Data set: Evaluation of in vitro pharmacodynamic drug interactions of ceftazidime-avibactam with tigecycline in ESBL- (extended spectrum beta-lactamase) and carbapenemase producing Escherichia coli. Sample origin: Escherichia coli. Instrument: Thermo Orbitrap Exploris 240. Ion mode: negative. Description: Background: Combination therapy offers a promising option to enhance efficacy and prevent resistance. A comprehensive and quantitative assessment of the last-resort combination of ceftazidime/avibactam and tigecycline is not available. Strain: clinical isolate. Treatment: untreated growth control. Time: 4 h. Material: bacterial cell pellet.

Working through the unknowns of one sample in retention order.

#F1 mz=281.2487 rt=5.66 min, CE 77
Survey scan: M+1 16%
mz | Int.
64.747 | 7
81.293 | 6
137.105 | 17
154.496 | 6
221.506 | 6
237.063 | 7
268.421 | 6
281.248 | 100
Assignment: Ion formula probably C18H33O2-. A better scan would help confirm this.

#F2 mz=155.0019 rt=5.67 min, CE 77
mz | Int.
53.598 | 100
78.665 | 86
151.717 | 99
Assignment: Ion formula probably C3H7O5S-. This ion alone may not settle the call. Much of the strong signal is not assigned to this ion.

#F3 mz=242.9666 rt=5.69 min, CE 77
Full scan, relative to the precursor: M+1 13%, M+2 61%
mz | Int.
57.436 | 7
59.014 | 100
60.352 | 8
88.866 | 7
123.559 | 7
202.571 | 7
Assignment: Ion formula probably C9H8BrO3-. A better scan would help confirm this.
Peak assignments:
59.014: C2H3O2- (C7H5BrO lost)
